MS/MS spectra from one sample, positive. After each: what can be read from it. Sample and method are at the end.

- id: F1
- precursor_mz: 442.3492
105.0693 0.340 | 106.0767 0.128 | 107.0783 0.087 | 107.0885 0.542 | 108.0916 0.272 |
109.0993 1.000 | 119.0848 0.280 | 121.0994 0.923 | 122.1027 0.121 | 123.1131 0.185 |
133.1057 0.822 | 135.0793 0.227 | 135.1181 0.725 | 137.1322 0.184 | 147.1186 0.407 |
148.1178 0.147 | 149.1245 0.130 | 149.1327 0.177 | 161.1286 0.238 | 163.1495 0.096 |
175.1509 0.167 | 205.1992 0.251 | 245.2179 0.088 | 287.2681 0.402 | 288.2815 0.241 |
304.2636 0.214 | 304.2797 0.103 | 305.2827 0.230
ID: Composition C25H48NO5+; not identified further. This scan alone may not settle the call. Much of the strong signal is not assigned to this ion. Retention 2.7 min. Collision energy 20.

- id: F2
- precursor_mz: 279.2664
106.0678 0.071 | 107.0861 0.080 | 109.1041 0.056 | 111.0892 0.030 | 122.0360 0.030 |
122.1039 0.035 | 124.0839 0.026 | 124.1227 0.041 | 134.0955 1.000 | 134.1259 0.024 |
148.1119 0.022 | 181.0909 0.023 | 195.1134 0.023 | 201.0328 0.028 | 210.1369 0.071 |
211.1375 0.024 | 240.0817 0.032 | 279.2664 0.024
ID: Ion formula probably C19H35O+. Another ion of the same compound would help confirm this. Much of the strong signal is not assigned to this ion. Retention 2.7 min. Collision energy 20.

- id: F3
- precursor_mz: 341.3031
103.0355 0.020 | 109.0816 0.019 | 109.1019 1.000 C8H13+ | 110.1025 0.022 | 110.1106 0.017 |
111.1057 0.018 | 111.1188 0.134 | 123.1163 0.223 C9H15+ | 124.1214 0.020 | 125.1329 0.046 C9H17+ |
137.1343 0.046 | 138.1245 0.023 | 138.1432 0.029 | 145.1100 0.040 | 151.1483 0.024 |
167.1858 0.033 | 179.1679 0.018 | 193.1910 0.018 | 195.2071 0.022 | 253.2199 0.022 |
280.2644 0.053
ID: Ion formula probably C21H41O3+. Another ion of the same compound would help confirm this. Estimated probability 0.90. Retention 2.7 min. Collision energy 20.

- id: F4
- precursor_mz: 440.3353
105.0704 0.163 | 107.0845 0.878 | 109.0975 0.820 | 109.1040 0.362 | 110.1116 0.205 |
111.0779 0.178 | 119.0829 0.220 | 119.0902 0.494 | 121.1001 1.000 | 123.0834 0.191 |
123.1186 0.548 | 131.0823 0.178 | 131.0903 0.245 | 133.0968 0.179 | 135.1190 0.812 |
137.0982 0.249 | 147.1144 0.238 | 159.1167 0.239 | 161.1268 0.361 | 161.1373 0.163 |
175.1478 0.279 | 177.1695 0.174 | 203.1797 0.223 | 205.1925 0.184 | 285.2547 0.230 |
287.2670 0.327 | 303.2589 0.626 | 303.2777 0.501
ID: Ion formula probably C25H46NO5+. This scan alone may not settle the call. Much of the strong signal is not assigned to this ion. Retention 2.7 min. Collision energy 20.

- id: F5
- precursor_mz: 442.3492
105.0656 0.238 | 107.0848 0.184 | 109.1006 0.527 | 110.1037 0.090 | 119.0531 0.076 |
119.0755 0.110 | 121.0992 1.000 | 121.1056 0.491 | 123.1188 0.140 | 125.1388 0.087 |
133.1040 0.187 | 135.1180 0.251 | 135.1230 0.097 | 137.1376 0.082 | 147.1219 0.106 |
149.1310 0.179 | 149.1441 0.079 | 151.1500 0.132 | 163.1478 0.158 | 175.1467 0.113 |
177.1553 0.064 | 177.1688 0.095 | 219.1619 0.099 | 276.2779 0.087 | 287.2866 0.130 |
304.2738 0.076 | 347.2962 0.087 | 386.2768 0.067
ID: Composition C25H48NO5+; not identified further. This scan alone may not settle the call. Much of the strong signal is not assigned to this ion. Retention 2.7 min. Collision energy 20.

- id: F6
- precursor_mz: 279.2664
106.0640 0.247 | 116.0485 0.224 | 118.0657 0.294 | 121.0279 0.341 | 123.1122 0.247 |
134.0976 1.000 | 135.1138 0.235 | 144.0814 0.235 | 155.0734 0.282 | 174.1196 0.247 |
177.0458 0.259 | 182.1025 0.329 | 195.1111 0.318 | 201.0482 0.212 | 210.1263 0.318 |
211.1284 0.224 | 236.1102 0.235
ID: Not annotated. Retention 2.7 min. Collision energy 20.

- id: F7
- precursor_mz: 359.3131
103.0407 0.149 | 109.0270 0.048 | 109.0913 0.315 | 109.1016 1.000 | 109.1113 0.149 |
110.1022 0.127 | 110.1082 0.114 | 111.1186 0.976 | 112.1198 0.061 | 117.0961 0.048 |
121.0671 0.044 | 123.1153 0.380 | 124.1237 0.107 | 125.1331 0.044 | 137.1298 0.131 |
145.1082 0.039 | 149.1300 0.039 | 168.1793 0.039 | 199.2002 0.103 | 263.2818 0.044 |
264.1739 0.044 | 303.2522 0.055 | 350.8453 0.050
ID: Ion formula probably C21H43O4+. Another ion of the same compound would help confirm this. Much of the strong signal is not assigned to this ion. Retention 2.7 min. Collision energy 20.

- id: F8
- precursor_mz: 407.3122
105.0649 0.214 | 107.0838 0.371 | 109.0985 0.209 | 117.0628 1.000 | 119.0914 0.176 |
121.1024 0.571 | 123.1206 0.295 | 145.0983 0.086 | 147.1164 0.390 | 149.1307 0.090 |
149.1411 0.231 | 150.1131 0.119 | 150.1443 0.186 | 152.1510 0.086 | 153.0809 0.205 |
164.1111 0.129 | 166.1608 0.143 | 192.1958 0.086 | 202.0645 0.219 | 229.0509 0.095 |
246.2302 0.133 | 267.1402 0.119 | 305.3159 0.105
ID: Ion formula probably C25H43O4+. This scan alone may not settle the call. Much of the strong signal is not assigned to this ion. Retention 2.7 min. Collision energy 20.

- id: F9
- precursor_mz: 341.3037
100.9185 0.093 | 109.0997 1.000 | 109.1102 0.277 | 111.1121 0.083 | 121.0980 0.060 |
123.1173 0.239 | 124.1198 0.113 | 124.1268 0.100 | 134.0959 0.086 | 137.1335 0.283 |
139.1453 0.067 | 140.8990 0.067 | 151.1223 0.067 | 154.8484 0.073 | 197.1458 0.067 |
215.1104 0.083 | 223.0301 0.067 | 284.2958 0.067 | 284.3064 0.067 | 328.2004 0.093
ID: Composition C21H41O3+; not identified further. Retention 2.8 min. Collision energy 20.

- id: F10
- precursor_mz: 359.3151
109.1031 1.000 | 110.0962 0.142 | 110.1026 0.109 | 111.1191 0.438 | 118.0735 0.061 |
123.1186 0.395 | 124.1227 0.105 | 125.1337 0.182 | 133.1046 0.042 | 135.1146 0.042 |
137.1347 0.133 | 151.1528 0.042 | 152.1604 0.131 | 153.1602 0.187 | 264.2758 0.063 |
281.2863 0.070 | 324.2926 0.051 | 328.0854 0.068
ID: Composition C21H43O4+; not identified further. Another ion of the same compound would help confirm this. Much of the strong signal is not assigned to this ion. Retention 2.8 min. Collision energy 20.

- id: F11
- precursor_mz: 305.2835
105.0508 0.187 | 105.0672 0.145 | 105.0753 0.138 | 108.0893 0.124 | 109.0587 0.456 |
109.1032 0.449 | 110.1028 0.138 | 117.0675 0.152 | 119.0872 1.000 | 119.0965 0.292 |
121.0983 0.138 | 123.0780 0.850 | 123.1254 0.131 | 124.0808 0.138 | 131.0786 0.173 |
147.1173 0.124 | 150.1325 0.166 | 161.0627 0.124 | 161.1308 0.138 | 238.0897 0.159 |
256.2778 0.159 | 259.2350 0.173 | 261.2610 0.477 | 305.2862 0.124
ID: Ion formula probably C21H37O+. This scan alone may not settle the call. Much of the strong signal is not assigned to this ion. Retention 2.8 min. Collision energy 20.

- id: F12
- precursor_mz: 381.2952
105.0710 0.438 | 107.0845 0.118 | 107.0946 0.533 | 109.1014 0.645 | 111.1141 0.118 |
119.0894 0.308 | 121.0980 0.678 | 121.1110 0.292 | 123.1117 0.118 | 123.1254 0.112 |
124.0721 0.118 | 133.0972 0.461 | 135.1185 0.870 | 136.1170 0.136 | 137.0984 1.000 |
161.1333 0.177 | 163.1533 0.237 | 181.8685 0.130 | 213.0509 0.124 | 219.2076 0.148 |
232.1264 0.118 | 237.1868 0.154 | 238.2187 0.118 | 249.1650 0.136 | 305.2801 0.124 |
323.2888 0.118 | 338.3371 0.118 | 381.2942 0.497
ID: Composition C21H42NaO4+; not identified further. Another ion of the same compound would help confirm this. Much of the strong signal is not assigned to this ion. Retention 2.8 min. Collision energy 20.

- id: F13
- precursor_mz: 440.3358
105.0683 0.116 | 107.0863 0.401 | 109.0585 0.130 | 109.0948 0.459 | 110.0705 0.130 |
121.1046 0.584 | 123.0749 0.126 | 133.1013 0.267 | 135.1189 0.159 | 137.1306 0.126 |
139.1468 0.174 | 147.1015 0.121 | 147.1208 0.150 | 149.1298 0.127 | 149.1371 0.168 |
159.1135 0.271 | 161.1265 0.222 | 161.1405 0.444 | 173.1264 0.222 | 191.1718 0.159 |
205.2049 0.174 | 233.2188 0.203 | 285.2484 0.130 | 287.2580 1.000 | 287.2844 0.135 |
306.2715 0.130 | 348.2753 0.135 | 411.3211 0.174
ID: Ion formula probably C25H46NO5+. Much of the strong signal is not assigned to this ion. Retention 2.8 min. Collision energy 20.

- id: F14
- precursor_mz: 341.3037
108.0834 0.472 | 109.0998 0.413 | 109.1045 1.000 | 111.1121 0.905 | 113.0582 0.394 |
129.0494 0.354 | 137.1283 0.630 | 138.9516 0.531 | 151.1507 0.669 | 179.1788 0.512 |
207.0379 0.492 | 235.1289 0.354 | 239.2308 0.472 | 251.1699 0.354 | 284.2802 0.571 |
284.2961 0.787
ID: Ion formula probably C21H41O3+. Much of the strong signal is not assigned to this ion. Retention 2.8 min. Collision energy 20.

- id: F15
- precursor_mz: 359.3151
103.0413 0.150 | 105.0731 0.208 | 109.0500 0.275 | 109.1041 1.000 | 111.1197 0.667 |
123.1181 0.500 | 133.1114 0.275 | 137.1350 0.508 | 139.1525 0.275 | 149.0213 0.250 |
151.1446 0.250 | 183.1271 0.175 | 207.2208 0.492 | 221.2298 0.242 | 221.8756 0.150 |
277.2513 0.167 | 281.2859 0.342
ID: Composition C21H43O4+; not identified further. Much of the strong signal is not assigned to this ion. Retention 2.8 min. Collision energy 20.

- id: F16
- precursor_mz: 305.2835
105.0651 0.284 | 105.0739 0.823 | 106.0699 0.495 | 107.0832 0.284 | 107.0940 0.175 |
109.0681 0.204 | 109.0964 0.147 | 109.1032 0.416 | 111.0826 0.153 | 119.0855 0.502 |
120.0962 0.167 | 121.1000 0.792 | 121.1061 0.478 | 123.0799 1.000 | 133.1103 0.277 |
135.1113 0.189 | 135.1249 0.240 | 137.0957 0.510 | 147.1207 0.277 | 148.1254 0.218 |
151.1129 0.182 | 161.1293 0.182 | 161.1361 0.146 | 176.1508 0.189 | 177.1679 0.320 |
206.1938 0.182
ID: Ion formula probably C21H37O+. Much of the strong signal is not assigned to this ion. Retention 2.8 min. Collision energy 20.

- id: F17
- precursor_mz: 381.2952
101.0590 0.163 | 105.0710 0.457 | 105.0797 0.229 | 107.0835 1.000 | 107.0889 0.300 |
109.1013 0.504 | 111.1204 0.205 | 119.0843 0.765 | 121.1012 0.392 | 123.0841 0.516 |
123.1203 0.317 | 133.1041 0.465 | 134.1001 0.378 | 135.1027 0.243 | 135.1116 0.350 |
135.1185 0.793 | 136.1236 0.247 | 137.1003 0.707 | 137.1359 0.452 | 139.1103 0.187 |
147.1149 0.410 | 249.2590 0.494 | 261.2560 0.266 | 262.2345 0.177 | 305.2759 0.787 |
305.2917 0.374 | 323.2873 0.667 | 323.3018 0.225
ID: Composition C21H42NaO4+; not identified further. Another ion of the same compound would help confirm this. Much of the strong signal is not assigned to this ion. Retention 2.8 min. Collision energy 20.

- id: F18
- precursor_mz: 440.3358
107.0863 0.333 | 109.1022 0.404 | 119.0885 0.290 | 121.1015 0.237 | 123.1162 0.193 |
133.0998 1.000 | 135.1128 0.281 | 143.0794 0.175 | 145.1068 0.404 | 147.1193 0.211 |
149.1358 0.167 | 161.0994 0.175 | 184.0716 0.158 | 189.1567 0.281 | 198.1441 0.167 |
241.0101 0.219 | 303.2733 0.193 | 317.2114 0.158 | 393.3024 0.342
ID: Ion formula probably C25H46NO5+. Retention 2.8 min. Collision energy 20.

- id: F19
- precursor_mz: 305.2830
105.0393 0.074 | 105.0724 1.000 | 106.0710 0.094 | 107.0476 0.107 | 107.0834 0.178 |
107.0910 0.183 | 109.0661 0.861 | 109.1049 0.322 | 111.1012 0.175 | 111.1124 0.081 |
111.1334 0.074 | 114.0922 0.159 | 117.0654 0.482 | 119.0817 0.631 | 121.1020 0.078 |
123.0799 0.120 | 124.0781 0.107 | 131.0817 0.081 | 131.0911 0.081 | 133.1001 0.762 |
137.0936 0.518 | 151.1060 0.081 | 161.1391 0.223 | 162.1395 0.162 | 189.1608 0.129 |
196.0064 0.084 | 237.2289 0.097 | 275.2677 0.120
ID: Ion formula probably C21H37O+. Much of the strong signal is not assigned to this ion. Retention 2.8 min. Collision energy 20.

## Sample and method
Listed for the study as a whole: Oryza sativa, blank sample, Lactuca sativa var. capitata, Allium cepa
Instrument: Waters Xevo G2 Q-Tof
Sample metadata: tissue: pericarp; organism: Persea americana
Study: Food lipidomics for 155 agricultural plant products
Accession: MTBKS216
